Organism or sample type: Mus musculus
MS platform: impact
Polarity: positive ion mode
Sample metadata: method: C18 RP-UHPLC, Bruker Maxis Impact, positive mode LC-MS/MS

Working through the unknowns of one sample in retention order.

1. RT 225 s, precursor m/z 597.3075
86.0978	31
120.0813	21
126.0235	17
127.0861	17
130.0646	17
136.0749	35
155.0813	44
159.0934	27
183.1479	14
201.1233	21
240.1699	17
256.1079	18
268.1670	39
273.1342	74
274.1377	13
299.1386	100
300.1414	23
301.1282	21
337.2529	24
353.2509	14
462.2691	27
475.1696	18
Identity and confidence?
Low-mass fragments fit 155.0813 C7H11N2O2+, 130.0646 C9H8N+. Often a marker: 130.0646 (indole methylene); isomers are possible. No confident formula. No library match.

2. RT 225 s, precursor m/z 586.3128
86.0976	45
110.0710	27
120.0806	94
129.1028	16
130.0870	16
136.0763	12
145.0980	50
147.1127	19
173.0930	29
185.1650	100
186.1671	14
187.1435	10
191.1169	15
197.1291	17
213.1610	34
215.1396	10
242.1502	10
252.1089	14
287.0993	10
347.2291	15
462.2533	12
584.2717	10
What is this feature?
Low-mass fragments fit 110.0710 C5H8N3+. Often a marker: 110.0710 (histidine immonium); isomers are possible. No confident formula. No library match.

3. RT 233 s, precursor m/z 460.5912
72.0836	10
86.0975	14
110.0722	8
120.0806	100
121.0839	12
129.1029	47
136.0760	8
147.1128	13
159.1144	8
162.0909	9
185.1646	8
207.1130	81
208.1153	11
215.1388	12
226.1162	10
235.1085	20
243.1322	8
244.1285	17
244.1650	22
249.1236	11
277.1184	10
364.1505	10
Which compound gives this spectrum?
No confident formula. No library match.

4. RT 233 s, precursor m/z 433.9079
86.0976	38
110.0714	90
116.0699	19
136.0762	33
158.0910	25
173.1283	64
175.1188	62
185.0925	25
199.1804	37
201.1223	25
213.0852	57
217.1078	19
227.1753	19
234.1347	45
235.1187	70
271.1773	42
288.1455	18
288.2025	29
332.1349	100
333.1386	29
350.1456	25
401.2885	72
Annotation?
Low-mass fragments fit 173.1283 C8H17N2O2+, 116.0699 C5H10NO2+. No confident formula. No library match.

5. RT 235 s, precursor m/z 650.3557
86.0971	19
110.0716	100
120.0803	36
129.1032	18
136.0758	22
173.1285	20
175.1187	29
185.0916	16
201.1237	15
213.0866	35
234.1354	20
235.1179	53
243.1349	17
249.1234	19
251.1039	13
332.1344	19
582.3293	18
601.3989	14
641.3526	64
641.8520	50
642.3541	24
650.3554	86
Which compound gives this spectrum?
Low-mass fragments fit 173.1285 C8H17N2O2+, 86.0971 C5H12N+. Often a marker: 86.0971 (leucine or isoleucine immonium); isomers are possible. No confident formula. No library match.

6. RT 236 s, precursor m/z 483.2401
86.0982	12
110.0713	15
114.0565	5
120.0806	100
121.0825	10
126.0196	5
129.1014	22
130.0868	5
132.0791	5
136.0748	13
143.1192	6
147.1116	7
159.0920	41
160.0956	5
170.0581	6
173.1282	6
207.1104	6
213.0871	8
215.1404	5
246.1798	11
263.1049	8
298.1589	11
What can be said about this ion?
Low-mass fragments fit 159.0920 C10H11N2+, 110.0713 C5H8N3+. Often a marker: 159.0920 (tryptophan immonium), 110.0713 (histidine immonium); isomers are possible. No confident formula. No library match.

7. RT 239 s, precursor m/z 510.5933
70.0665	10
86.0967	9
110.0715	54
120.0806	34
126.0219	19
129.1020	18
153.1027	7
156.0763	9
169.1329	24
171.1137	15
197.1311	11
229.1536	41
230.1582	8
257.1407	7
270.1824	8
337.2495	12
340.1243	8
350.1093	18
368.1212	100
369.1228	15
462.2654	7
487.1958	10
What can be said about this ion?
Low-mass fragments fit 156.0763 C6H10N3O2+, 153.1027 C8H13N2O+, 86.0967 C5H12N+. No confident formula. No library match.

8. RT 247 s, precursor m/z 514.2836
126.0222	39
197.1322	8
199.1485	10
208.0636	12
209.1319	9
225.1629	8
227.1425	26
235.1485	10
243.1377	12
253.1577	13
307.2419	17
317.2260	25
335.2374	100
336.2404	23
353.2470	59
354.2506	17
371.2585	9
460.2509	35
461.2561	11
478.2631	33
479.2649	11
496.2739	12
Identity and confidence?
[M+H]+ of C26H43NO7S, probably 7-oxo-taurodeoxycholate, CC(CCC(=O)NCCS(=O)(=O)O)C1CCC2C3C(=O)CC4CC(O)CCC4(C)C3CC(O)C12C. Class: Steroids and steroid derivatives.
Peaks:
126.0222: C2H8NO3S+
197.1322: C15H17+
199.1485: C15H19+
208.0636: C7H14NO4S+ from *C(C)CCC(=O)NCCS(=O)(=O)O
209.1319: C16H17+
225.1629: C17H21+
227.1425: C16H19O+
235.1485: C18H19+
243.1377: C16H19O2+
253.1577: C18H21O+
307.2419: C23H31+
317.2260: C24H29+
335.2374: C24H31O+
353.2470: C24H33O2+
371.2585: C24H35O3+
460.2509: C26H38NO4S+
478.2631: C26H40NO5S+
496.2739: C26H42NO6S+
Possible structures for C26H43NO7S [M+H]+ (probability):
70% 7-oxo-taurodeoxycholate, CC(CCC(=O)NCCS(=O)(=O)O)C1CCC2C3C(=O)CC4CC(O)CCC4(C)C3CC(O)C12C
30% none of these

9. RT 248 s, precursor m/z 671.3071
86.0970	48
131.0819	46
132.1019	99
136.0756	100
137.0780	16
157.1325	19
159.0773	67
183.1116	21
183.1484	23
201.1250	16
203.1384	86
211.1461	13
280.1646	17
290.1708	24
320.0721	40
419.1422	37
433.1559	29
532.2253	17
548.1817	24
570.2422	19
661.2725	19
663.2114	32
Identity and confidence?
Low-mass fragments fit 132.1019 C6H14NO2+, 86.0970 C5H12N+. Often a marker: 86.0970 (leucine or isoleucine immonium); isomers are possible. No confident formula. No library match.

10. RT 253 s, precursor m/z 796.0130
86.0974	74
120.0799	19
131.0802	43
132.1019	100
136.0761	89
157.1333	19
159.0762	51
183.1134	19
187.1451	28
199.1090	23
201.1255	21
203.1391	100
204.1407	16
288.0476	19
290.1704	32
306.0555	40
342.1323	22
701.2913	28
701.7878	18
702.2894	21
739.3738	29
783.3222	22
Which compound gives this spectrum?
Low-mass fragments fit 159.0762 C6H11N2O3+, 157.1333 C8H17N2O+, 132.1019 C6H14NO2+. No confident formula. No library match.

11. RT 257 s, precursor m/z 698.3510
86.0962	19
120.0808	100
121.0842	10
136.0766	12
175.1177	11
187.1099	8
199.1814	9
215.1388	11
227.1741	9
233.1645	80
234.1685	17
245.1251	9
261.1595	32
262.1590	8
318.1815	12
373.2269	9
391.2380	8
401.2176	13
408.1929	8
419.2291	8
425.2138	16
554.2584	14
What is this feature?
Low-mass fragments fit 86.0962 C5H12N+. Often a marker: 86.0962 (leucine or isoleucine immonium); isomers are possible. No confident formula. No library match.

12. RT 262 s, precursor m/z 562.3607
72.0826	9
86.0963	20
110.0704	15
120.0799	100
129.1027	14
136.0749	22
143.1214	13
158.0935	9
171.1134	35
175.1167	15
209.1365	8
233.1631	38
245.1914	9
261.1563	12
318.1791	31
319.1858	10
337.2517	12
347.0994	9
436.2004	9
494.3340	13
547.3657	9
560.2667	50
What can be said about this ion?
Best ion formula, uncertain: C29H48N5O6+.
Peaks:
86.0963: C5H12N+
110.0704: C5H8N3+
171.1134: C8H15N2O2+
261.1563: C10H21N4O4+
319.1858: C14H27N2O6+
337.2517: C24H33O+
494.3340: C25H44N5O5+

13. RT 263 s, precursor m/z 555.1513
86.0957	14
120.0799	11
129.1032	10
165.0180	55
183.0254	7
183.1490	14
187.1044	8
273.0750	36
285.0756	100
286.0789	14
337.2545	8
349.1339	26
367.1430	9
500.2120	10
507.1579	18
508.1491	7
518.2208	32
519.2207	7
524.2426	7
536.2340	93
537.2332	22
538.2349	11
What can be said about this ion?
Low-mass fragments fit 86.0957 C5H12N+. No confident formula. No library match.

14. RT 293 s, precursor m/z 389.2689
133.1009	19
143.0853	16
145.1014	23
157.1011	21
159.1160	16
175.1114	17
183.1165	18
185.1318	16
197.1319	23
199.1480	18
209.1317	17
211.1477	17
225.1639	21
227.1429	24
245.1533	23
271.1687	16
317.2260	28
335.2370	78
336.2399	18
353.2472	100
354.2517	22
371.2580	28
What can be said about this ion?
[M+H-H2O]+ of C24H38O5, probably 7-Ketodeoxycholic acid, CC(CCC(=O)O)C1CCC2C3C(=O)CC4CC(O)CCC4(C)C3CC(O)C12C. Class: Steroids and steroid derivatives.
Peaks:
133.1009: C10H13+
143.0853: C11H11+
145.1014: C11H13+
157.1011: C12H13+
159.1160: C12H15+
175.1114: C12H15O+
183.1165: C14H15+
185.1318: C14H17+
197.1319: C15H17+
199.1480: C15H19+
209.1317: C16H17+
211.1477: C16H19+
225.1639: C17H21+
227.1429: C16H19O+
245.1533: C16H21O2+
271.1687: C18H23O2+
317.2260: C24H29+
335.2370: C24H31O+
353.2472: C24H33O2+
371.2580: C24H35O3+
Possible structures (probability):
74% 7-Ketodeoxycholic acid, CC(CCC(=O)O)C1CCC2C3C(=O)CC4CC(O)CCC4(C)C3CC(O)C12C as [M+H-H2O]+
4% 9(11),(5beta)-Cholenic acid-3alpha-ol-12-one, CC(CCC(=O)O)C1CCC2C3CCC4CC(O)CCC4(C)C3=CC(=O)C12C as [M+H]+
22% none of these

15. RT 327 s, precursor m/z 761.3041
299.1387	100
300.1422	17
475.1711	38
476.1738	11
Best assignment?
Tentatively Bilirubin glucuronide, C=CC1=C(C)C(=Cc2[nH]c(Cc3[nH]c(C=C4NC(=O)C(C)=C4C=C)c(C)c3CCC(=O)O)c(CCC(=O)OC3OC(C(=O)O)C(O)C(O)C3O)c2C)NC1=O or a related isomer (C39H44N4O12, [M+H]+). Class: Tetrapyrroles and derivatives.
Peaks:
299.1387: C17H19N2O3+
475.1711: C23H27N2O9+
Possible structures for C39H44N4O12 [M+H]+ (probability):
23% Bilirubin glucuronide, C=CC1=C(C)C(=Cc2[nH]c(Cc3[nH]c(C=C4NC(=O)C(C)=C4C=C)c(C)c3CCC(=O)O)c(CCC(=O)OC3OC(C(=O)O)C(O)C(O)C3O)c2C)NC1=O
21% mono(glucosyluronic acid)bilirubin, C=CC1=C(C)C(=Cc2[nH]c(Cc3[nH]c(C=C4NC(=O)C(C)=C4C=C)c(C)c3CCC(=O)OC3OC(C(=O)O)C(O)C(O)C3O)c(CCC(=O)O)c2C)NC1=O
3% C=CC1=C(C)C(=Cc2[nH]c(Cc3[nH]c(C=C4NC(=O)C(C)=C4C=C)c(C)c3CCC(=O)O)c(CCC(=O)OC3C(O)C(O)OC(C(=O)O)C3O)c2C)NC1=O
3% C=CC1=C(C)C(=Cc2[nH]c(Cc3[nH]c(C=C4NC(=O)C(C)=C4C=C)c(C)c3CCC(=O)O)c(CCC(=O)OC3C(O)OC(C(=O)O)C(O)C3O)c2C)NC1=O
50% none of these

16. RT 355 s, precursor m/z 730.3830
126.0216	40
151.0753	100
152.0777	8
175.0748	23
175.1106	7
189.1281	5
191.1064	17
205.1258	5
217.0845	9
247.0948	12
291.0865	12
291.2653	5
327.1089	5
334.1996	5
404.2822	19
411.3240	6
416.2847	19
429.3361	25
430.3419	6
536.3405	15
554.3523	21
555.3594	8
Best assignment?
Ion C36H60NO12S+, likely [M+H]+ of C36H59NO12S; structure open.
Peaks:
126.0216: C2H8NO3S+
151.0753: C9H11O2+
175.0748: C11H11O2+
189.1281: C13H17O+
191.1064: C12H15O2+
205.1258: C10H21O2S+
291.0865: C15H15O6+
334.1996: C19H28NO4+
404.2822: C21H42NO4S+
411.3240: C28H43O2+
429.3361: C28H45O3+
Possible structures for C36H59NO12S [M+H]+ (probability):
17% Cc1c(OC2OC(C(=O)O)C(O)C(O)C2O)cc2c(c1C)OC(C)(CCCC(C)CCCC(C)CCCC(C)C(=O)NCCS(=O)(=O)O)CC2 (in silico)
83% none of these

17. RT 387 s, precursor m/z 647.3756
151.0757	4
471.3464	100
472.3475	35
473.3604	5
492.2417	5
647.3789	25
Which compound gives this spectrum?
Ion C34H56NaO10+, likely [M+Na]+ of C34H56O10; structure open.
Peaks:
151.0757: C9H11O2+
647.3789: precursor

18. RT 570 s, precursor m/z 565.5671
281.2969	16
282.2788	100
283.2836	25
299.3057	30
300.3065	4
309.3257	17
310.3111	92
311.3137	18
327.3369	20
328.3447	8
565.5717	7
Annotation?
[M+H]+ of C36H72N2O2; probably N-[2-(hexadecanoylamino)ethyl]octadecanamide, CCCCCCCCCCCCCCCCCC(=O)NCCNC(=O)CCCCCCCCCCCCCCC or a near isomer. Class: Fatty Acyls.
Peaks:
282.2788: C18H36NO+
299.3057: C18H39N2O+
309.3257: C20H41N2+
310.3111: C20H40NO+
327.3369: C20H43N2O+
565.5717: precursor
Possible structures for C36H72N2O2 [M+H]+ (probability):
73% N-[2-(hexadecanoylamino)ethyl]octadecanamide, CCCCCCCCCCCCCCCCCC(=O)NCCNC(=O)CCCCCCCCCCCCCCC
27% none of these

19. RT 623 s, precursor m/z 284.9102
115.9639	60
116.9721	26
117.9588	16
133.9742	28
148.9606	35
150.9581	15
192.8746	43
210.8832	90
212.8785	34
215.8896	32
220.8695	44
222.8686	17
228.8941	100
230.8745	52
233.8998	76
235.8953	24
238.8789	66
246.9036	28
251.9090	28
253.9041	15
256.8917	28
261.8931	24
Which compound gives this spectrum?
Likely inorganic or metal-containing ion.

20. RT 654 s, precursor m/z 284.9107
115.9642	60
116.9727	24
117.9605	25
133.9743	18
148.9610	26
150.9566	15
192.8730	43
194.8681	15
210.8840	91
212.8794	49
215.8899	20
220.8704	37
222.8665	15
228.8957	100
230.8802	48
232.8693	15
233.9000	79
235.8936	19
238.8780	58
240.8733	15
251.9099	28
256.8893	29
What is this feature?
Likely inorganic or metal-containing ion.

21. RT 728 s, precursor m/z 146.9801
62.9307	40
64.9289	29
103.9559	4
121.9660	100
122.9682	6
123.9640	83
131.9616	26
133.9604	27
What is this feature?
Likely inorganic or metal-containing ion.

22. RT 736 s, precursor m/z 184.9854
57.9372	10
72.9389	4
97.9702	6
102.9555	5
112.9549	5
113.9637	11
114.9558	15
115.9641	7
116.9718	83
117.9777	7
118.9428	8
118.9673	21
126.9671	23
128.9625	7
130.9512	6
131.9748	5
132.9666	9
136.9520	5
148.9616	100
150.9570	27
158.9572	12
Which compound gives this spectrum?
Likely inorganic or metal-containing ion.
